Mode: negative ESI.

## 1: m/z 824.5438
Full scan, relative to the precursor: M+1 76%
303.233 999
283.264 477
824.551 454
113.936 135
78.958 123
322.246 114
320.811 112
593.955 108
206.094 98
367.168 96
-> Probably PS 39:4, C45H80NO10P, as [M-H]-. This scan alone may not settle the call. Estimated probability 0.78. Elutes at 431 s. Collision energy 40.
Fragment ions: 283.264 C18H35O2-; 303.233 C20H31O2-; 367.168 C19H28O5P-; 824.551 C45H79NO10P- precursor

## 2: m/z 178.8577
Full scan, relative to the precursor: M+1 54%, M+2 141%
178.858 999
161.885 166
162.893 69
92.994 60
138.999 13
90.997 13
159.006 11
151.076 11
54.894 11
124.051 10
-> Unknown. Elutes at 440 s. Collision energy 40.

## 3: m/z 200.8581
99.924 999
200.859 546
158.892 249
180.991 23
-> Likely inorganic or metal-containing ion. Estimated probability 0.80. Elutes at 451 s. Collision energy 40.

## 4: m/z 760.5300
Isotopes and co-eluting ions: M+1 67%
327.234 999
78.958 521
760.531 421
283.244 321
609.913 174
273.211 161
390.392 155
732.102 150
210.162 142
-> Best ion formula, uncertain: C44H75NO7P-. Elutes at 469 s. Collision energy 40.
Fragment ions: 327.234 C22H31O2-; 760.531 C44H75NO7P- precursor

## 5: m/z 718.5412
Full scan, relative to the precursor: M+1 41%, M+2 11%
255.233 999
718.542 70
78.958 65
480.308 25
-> Probably PE 34:0, C39H78NO8P, as [M-H]-. Estimated probability 0.89. Elutes at 477 s. Collision energy 40.
Fragment ions: 255.233 C16H31O2-; 718.542 C39H77NO8P- precursor

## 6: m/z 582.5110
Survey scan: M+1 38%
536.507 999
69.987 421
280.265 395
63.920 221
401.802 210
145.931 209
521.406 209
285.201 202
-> Composition C35H68NO5-; not identified further. Much of the strong signal is not assigned to this ion. Elutes at 493 s. Collision energy 40.

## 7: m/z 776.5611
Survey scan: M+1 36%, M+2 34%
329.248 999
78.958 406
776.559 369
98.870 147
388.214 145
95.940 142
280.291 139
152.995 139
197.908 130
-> Best ion formula, uncertain: C45H79NO7P-. Another ion of the same compound would help confirm this. Estimated probability 0.52. Elutes at 510 s. Collision energy 40.
Fragment ions: 152.995 C3H6O5P-; 329.248 C22H33O2-; 776.559 C45H79NO7P- precursor

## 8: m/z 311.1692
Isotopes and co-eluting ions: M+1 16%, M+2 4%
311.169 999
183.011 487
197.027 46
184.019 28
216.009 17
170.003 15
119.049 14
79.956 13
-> Best ion formula, uncertain: C17H27O3S-. This spectrum alone may not be enough to confirm it. Estimated probability 0.82. Elutes at 611 s. Collision energy 40.
Fragment ions: 183.011 C8H7O3S-; 311.169 C17H27O3S- precursor
Possible structures for C17H28O3S [M-H]- (probability): 4-undecan-3-ylbenzenesulfonic acid, CCCCCCCCC(CC)c1ccc(S(=O)(=O)O)cc1, p=0.09; 4-undecan-6-ylbenzenesulfonic acid, CCCCCC(CCCCC)c1ccc(S(=O)(=O)O)cc1, p=0.08; C11-LAS, CCCCCCC(CCCC)c1ccc(S(=O)(=O)O)cc1, p=0.05; 4-undecan-2-ylbenzenesulfonic acid, CCCCCCCCCC(C)c1ccc(S(=O)(=O)O)cc1, p=0.05; not listed, p=0.73

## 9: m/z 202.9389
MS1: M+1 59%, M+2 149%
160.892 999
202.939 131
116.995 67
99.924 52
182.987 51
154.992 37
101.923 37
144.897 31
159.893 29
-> Likely inorganic or metal-containing ion. Estimated probability 0.80. Elutes at 645 s. Collision energy 40.

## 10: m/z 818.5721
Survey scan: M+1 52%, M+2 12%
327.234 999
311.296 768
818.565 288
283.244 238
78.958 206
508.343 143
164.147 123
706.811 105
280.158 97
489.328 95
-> Composition C47H81NO8P-; not identified further. Elutes at 678 s. Collision energy 40.

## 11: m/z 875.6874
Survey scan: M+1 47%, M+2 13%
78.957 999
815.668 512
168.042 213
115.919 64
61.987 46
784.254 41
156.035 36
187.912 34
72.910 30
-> Best ion formula, uncertain: C48H96N2O9P-. Much of the strong signal is not assigned to this ion. Elutes at 727 s. Collision energy 40.

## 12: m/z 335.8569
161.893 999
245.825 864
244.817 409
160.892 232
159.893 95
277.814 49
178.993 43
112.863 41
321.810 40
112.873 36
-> Likely inorganic or metal-containing ion. Estimated probability 0.80. Elutes at 762 s. Collision energy 40.

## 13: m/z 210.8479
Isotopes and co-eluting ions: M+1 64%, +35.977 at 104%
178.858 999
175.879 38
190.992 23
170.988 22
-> Likely inorganic or metal-containing ion. Estimated probability 0.80. Elutes at 798 s. Collision energy 40.

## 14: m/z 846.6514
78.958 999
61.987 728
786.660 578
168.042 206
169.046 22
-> Best ion formula, uncertain: C47H91NO9P-. The selected precursor is its M+2 isotope peak. The spectrum may be mixed. Elutes at 807 s. Collision energy 40.

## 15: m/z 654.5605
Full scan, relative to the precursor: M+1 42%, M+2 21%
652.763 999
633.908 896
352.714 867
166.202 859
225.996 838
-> Likely inorganic or metal-containing ion. Estimated probability 0.65. Elutes at 809 s. Collision energy 40.

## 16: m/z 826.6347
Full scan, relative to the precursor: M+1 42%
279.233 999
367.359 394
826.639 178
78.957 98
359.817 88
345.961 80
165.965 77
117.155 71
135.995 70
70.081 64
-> Lipid PE 42:2 (C47H90NO8P, [M-H]-); chains and positions are not fixed. This scan alone may not settle the call. Estimated probability 0.93. Elutes at 850 s. Collision energy 40.
Fragment ions: 279.233 C18H31O2-; 367.359 C24H47O2-; 826.639 C47H89NO8P- precursor

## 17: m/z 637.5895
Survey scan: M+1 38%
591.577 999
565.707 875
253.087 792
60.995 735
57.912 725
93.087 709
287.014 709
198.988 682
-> Best ion formula, uncertain: C39H77N2O4-. Much of the strong signal is not assigned to this ion. Elutes at 860 s. Collision energy 40.

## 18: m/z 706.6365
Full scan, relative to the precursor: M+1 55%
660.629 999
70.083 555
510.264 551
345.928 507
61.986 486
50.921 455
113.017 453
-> Best ion formula, uncertain: C44H84NO5-. Much of the strong signal is not assigned to this ion. Elutes at 862 s. Collision energy 40.

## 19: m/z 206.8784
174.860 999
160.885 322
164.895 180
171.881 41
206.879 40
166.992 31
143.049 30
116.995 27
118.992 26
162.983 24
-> Likely inorganic or metal-containing ion. Estimated probability 0.80. The spectrum may be mixed. Elutes at 885 s. Collision energy 40.

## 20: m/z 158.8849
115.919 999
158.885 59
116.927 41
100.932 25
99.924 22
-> Likely inorganic or metal-containing ion. Estimated probability 0.80. The spectrum may be mixed. Elutes at 912 s. Collision energy 40.

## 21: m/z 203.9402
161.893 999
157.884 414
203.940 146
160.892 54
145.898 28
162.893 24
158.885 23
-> Likely inorganic or metal-containing ion. Estimated probability 0.80. Elutes at 930 s. Collision energy 40.

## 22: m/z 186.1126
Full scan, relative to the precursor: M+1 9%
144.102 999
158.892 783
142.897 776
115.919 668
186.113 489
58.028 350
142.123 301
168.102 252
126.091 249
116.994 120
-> Best ion formula, uncertain: C9H16NO3-. Elutes at 938 s. Collision energy 40.

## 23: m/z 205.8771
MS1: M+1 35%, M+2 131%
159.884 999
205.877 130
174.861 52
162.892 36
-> Likely inorganic or metal-containing ion. Estimated probability 0.80. Elutes at 940 s. Collision energy 40.

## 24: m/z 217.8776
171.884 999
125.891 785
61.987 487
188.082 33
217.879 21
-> Likely inorganic or metal-containing ion. Estimated probability 0.80. Elutes at 942 s. Collision energy 40.

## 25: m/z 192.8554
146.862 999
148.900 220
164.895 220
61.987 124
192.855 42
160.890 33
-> Likely inorganic or metal-containing ion. Estimated probability 0.80. Elutes at 959 s. Collision energy 40.

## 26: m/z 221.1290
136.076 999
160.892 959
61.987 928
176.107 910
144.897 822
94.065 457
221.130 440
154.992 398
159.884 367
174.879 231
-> Mass differences fit CH3NO to 176.107. The spectrum may be mixed. Elutes at 983 s. Collision energy 40.

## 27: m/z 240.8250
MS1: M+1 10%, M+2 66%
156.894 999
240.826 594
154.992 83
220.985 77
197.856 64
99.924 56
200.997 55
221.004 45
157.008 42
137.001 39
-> Likely inorganic or metal-containing ion. Estimated probability 0.80. Elutes at 994 s. Collision energy 40.

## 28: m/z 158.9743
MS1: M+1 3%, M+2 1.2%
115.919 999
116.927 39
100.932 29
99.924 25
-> Likely inorganic or metal-containing ion. Estimated probability 0.80. Elutes at 1044 s. Collision energy 40.

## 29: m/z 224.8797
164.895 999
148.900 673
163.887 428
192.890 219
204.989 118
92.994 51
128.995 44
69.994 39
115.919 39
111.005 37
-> Likely inorganic or metal-containing ion. Estimated probability 0.80. Elutes at 1160 s. Collision energy 40.

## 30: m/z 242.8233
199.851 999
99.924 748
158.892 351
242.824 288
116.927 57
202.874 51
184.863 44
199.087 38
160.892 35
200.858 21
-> Likely inorganic or metal-containing ion. Estimated probability 0.80. The spectrum may be mixed. Elutes at 1167 s. Collision energy 40.

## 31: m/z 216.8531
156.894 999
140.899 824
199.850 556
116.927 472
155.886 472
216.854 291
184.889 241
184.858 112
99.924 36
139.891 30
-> Likely inorganic or metal-containing ion. Estimated probability 0.80. The spectrum may be mixed. Elutes at 1170 s. Collision energy 40.

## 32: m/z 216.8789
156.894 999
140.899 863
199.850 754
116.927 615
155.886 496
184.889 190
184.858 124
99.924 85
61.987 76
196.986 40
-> Likely inorganic or metal-containing ion. Estimated probability 0.80. Elutes at 1184 s. Collision energy 40.

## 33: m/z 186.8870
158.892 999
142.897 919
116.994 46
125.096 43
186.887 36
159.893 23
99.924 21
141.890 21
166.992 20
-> Likely inorganic or metal-containing ion. Estimated probability 0.80. Elutes at 1195 s. Collision energy 40.

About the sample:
Source: Mus musculus
Mass spectrometer: Thermo Q Exactive Plus Orbitrap
Study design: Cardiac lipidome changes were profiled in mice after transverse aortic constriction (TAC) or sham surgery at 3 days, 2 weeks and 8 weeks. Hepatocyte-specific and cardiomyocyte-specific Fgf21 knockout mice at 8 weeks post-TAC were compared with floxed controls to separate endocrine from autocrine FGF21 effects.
This injection: treatment: transverse aortic constriction; method: negative ion mode, reversed phase C18; genotype: Fgf21 floxed control (wild type); material: heart; time: 8 weeks post-surgery
Project: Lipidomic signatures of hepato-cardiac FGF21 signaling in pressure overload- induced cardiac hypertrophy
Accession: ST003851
